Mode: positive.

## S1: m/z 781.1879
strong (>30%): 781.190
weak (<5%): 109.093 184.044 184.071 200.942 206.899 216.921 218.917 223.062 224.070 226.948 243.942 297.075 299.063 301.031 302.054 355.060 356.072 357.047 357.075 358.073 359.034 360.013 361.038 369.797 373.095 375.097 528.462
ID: Likely siloxane background ion. A better scan would help confirm this. Retention 8.9 min.

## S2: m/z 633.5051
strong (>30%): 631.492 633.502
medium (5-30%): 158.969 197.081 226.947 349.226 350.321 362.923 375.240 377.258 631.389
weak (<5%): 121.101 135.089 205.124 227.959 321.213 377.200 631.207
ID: Best ion formula, uncertain: C39H69O6+. A better scan would help confirm this. Retention 9.2 min.

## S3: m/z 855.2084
strong (>30%): 855.208 [C42H40NaO18+ precursor]
medium (5-30%): 158.969 216.922 226.952 356.068
weak (<5%): 140.069 164.918 200.953 [C2HO11+] 218.920 223.048 [C7H11O8+] 223.071 [C13H12NaO2+] 225.049 240.090 285.014 286.012 294.911 299.066 [C18H12NaO3+] 300.062 301.055 305.015 310.934 355.047 355.077 357.067 359.019 373.082 374.081 380.968
ID: Best ion formula, uncertain: C42H40NaO18+. A better scan would help confirm this. Retention 9.3 min.

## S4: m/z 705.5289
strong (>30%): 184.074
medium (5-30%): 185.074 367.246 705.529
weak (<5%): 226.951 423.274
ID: Best ion formula, uncertain: C39H75N2NaO5P+. This ion alone may not settle the call. Retention 8.4 min.

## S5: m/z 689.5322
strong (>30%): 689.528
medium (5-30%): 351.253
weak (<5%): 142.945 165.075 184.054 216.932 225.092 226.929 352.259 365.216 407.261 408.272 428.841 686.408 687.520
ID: The ion is C40H74NaO7+. A better scan would help confirm this. Retention 9.2 min.

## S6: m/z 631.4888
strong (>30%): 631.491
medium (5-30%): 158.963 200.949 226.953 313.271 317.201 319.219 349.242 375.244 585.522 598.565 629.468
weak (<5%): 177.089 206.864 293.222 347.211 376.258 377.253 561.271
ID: Best ion formula, uncertain: C37H68NaO6+. A better scan would help confirm this. Retention 9.2 min.

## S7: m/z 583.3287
strong (>30%): 155.012 341.308 [C21H41O3+]
medium (5-30%): 98.987 104.108 109.033 111.116 [C8H15+] 156.014 193.203 317.060 342.295 581.417
weak (<5%): 109.088 121.105 190.960 [CH4O9P+] 212.005 237.077 [C12H13O5+] 243.029 244.177 355.226 [C16H36O6P+] 563.324
ID: Likely the lipid LPI 18:0 (C27H53O12P, [M+H-H2O]+). Retention 6.6 min.

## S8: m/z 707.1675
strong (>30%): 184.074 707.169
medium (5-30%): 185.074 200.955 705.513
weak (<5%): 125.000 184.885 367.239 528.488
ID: Likely siloxane background ion. A better scan would help confirm this. Retention 8.5 min.

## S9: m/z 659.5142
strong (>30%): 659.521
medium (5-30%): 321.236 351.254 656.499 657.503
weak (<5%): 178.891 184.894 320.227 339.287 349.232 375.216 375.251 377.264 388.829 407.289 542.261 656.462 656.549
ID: Best ion formula, uncertain: C39H72NaO6+. A better scan would help confirm this. Retention 9.2 min.

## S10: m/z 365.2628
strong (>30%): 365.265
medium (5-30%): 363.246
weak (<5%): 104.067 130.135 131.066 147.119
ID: The ion is C20H38NaO4+. This ion alone may not settle the call. Retention 7.1 min.

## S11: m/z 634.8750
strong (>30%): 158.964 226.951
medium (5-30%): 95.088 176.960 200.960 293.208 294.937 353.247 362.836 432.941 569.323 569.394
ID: Likely inorganic or metal-containing ion. Retention 9.4 min.

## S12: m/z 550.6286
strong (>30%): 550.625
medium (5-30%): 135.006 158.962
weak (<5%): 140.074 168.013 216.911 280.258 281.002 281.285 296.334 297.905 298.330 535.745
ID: Best ion formula, uncertain: C38H80N+. A better scan would help confirm this. Retention 9.0 min.

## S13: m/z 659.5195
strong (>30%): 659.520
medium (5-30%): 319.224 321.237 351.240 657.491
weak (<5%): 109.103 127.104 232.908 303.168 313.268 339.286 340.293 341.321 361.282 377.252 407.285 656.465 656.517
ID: The ion is C39H72NaO6+. A better scan would help confirm this. Retention 9.2 min.

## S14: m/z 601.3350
strong (>30%): 341.304 [C21H41O3+]
medium (5-30%): 155.011 [C3H8O5P+] 261.037 342.308
weak (<5%): 98.986 [H4O4P+] 173.020 [C3H10O6P+] 267.265 335.068
ID: Likely the lipid LPI 18:0 (C27H53O12P, [M+H]+). Retention 6.6 min.

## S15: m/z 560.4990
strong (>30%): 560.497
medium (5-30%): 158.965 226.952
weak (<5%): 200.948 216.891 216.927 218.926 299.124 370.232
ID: The ion is C34H67NNaO3+. This ion alone may not settle the call. Retention 9.4 min.

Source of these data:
Source given for the study: animalia
Instrument: maXis
Preparation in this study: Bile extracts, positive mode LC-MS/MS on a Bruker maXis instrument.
Method: positive mode LC-MS/MS, maXis
Material: bile
Title: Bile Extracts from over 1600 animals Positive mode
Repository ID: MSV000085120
